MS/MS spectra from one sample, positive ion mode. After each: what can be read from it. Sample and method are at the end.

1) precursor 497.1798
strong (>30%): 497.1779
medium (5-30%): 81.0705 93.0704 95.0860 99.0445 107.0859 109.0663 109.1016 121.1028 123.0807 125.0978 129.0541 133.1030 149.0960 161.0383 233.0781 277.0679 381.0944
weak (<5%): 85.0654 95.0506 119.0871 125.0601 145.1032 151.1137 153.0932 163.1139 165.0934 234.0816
Fragments with one fitting formula: 109.1016 C8H13+, 107.0859 C8H11+, 99.0445 C5H7O2+, 95.0860 C7H11+, 93.0704 C7H9+. No confident formula. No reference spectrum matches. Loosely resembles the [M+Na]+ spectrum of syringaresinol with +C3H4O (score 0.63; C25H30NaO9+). Retention time: 288 s.

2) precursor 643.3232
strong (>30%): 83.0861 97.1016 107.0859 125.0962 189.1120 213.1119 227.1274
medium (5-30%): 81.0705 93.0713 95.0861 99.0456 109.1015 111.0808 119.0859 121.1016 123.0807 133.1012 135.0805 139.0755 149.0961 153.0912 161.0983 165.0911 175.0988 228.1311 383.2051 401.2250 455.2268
Fragments with one fitting formula: 111.0808 C7H11O+, 107.0859 C8H11+, 97.1016 C7H13+, 95.0861 C7H11+, 83.0861 C6H11+. Formula candidates: C34H47N2O10+ (92% of fragment height). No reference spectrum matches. Retention time: 292 s.

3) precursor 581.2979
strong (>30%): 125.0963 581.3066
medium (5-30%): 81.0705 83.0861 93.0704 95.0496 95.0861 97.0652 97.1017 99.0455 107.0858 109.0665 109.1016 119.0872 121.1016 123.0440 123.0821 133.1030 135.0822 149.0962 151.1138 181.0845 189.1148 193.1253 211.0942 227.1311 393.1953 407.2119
Fragments with one fitting formula: 109.1016 C8H13+, 107.0858 C8H11+, 95.0861 C7H11+, 93.0704 C7H9+, 81.0705 C6H9+. No confident formula. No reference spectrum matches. Retention time: 293 s.

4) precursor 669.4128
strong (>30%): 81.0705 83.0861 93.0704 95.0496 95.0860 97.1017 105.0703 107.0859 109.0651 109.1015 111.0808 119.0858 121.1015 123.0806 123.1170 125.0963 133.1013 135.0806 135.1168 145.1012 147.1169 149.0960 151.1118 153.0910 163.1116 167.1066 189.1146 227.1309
Fragments with one fitting formula: 109.1015 C8H13+, 107.0859 C8H11+, 95.0860 C7H11+, 93.0704 C7H9+, 81.0705 C6H9+. No confident formula. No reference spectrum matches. Retention time: 312 s.

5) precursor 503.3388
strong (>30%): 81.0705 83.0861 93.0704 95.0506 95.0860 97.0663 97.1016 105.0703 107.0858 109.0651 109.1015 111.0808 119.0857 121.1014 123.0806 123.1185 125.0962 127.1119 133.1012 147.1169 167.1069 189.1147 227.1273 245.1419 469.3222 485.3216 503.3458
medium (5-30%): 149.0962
Fragments with one fitting formula: 109.1015 C8H13+, 107.0858 C8H11+, 95.0860 C7H11+, 93.0704 C7H9+, 81.0705 C6H9+. No confident formula. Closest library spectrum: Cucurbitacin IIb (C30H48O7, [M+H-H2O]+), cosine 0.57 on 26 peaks; too weak to name it. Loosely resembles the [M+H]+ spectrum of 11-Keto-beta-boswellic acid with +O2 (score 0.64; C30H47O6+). Retention time: 313 s.

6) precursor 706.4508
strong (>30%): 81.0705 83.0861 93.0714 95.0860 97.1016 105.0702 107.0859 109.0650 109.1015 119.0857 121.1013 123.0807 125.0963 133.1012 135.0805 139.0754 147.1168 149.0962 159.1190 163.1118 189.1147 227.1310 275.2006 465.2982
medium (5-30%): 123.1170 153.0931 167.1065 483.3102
Fragments with one fitting formula: 109.1015 C8H13+, 107.0859 C8H11+, 97.1016 C7H13+, 95.0860 C7H11+, 81.0705 C6H9+. No confident formula. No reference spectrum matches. Retention time: 313 s.

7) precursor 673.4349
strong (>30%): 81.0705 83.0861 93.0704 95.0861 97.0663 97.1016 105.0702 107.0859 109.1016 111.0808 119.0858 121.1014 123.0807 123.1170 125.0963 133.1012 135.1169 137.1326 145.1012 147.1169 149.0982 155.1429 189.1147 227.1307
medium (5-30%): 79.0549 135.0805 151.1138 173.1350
Fragments with one fitting formula: 109.1016 C8H13+, 107.0859 C8H11+, 95.0861 C7H11+, 93.0704 C7H9+, 81.0705 C6H9+. No confident formula. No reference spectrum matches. Retention time: 316 s.

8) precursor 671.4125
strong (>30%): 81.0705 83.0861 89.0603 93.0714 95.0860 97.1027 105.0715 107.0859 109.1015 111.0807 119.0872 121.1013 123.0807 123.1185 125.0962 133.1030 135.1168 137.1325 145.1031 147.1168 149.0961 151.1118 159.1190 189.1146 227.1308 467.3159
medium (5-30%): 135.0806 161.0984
Fragments with one fitting formula: 137.1325 C10H17+, 109.1015 C8H13+, 107.0859 C8H11+, 95.0860 C7H11+, 81.0705 C6H9+. No confident formula. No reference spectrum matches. Retention time: 321 s.

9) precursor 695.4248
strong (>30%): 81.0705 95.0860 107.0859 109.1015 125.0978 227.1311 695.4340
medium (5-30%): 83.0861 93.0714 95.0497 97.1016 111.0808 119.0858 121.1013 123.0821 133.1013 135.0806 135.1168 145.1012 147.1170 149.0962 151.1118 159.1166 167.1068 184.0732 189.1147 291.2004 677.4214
Fragments with one fitting formula: 109.1015 C8H13+, 107.0859 C8H11+, 97.1016 C7H13+, 95.0860 C7H11+, 81.0705 C6H9+. No confident formula. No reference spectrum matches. Retention time: 322 s.

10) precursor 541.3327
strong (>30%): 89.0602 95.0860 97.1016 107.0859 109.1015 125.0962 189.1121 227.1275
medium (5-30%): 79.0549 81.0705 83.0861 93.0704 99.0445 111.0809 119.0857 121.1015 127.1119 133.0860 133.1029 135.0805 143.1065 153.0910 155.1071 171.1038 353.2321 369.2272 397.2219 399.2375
Ion formula probably C27H50NaO9+. The call may need more than this one scan. Estimated probability 0.66. Retention time: 322 s.
Candidates for C27H50O9 [M+Na]+, with the chance of each: CCCCCCCCC(CC(=O)O)OC(=O)CC(CCCCCCC)OC1OC(C)C(O)C(O)C1O (in silico) 9%; CCCCCCCC(CC(=O)OC)OC(=O)CC(CCCCCCC)OC1OC(C)C(O)C(O)C1O (in silico) 3%; something else 88%

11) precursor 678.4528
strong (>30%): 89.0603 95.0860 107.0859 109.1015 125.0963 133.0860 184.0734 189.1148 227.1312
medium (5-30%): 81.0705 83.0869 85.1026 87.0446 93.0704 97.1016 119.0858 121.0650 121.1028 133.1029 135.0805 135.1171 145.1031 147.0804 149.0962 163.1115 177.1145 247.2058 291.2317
Fragments with one fitting formula: 109.1015 C8H13+, 107.0859 C8H11+, 95.0860 C7H11+, 89.0603 C4H9O2+, 81.0705 C6H9+. No confident formula. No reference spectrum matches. Retention time: 324 s.

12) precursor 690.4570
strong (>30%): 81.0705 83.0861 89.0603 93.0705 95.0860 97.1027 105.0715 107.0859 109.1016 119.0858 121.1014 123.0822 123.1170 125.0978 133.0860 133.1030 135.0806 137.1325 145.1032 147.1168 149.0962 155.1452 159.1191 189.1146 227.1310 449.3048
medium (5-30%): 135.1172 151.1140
Fragments with one fitting formula: 137.1325 C10H17+, 109.1016 C8H13+, 107.0859 C8H11+, 95.0860 C7H11+, 81.0705 C6H9+. No confident formula. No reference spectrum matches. Retention time: 324 s.

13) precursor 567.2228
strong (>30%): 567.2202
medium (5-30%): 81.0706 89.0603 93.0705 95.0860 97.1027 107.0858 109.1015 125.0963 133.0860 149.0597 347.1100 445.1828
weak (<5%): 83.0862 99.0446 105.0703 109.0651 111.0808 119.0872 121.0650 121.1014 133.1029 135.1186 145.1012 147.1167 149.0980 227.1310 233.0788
Fragments with one fitting formula: 109.1015 C8H13+, 107.0858 C8H11+, 95.0860 C7H11+, 89.0603 C4H9O2+, 81.0706 C6H9+. No confident formula. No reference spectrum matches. Retention time: 324 s.

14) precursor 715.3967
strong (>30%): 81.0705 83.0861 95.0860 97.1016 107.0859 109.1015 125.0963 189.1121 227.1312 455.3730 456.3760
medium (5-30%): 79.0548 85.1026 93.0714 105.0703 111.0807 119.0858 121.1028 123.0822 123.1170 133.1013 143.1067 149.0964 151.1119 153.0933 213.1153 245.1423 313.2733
Fragments with one fitting formula: 109.1015 C8H13+, 107.0859 C8H11+, 97.1016 C7H13+, 95.0860 C7H11+, 81.0705 C6H9+. No confident formula. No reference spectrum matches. Retention time: 325 s.

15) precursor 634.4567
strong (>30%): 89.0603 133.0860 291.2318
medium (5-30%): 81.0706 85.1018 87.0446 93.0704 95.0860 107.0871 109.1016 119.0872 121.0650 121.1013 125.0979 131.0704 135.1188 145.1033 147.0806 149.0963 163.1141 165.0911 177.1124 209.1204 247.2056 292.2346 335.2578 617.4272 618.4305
Fragments with one fitting formula: 121.0650 C8H9O+, 109.1016 C8H13+, 89.0603 C4H9O2+, 87.0446 C4H7O2+, 85.1018 C6H13+. No confident formula. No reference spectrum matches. Retention time: 326 s.

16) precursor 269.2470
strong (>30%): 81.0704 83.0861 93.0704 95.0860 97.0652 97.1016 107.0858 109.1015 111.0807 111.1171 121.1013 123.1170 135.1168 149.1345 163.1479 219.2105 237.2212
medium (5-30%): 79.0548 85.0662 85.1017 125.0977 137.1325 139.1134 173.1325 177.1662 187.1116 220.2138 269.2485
Neutral losses: CH4O to 237.2212. The ion is C17H33O2+. Estimated probability 1.00. Retention time: 335 s.

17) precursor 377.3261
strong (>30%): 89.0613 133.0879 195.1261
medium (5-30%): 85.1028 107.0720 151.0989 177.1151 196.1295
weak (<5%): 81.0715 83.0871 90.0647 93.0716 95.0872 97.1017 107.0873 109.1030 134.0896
The ion is C21H45O5+. A better scan would help confirm this. Some main peaks are unassigned, so the spectrum may be mixed. Retention time: 342 s.

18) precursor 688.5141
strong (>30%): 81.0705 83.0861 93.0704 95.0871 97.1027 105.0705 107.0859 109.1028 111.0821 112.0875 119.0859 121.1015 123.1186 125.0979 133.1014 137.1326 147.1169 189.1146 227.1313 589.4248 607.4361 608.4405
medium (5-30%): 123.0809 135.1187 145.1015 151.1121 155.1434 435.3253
Fragments with one fitting formula: 137.1326 C10H17+, 119.0859 C9H11+, 107.0859 C8H11+, 83.0861 C6H11+, 81.0705 C6H9+. No confident formula. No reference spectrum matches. Retention time: 345 s.

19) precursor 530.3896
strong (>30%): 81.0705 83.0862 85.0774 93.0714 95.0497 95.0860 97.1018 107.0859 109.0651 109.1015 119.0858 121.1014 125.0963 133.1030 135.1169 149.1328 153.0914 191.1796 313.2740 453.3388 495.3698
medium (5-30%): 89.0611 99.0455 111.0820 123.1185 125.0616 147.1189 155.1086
Fragments with one fitting formula: 109.1015 C8H13+, 107.0859 C8H11+, 95.0860 C7H11+, 83.0862 C6H11+, 81.0705 C6H9+. No confident formula. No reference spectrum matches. Retention time: 350 s.

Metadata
Source given for the study: environmental samples
Instrument: Q Exactive
Study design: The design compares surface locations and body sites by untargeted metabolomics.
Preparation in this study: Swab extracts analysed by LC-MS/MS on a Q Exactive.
Run details: material: car surface swab; area: passenger
Study: MS Human habitat Group 3
Keywords: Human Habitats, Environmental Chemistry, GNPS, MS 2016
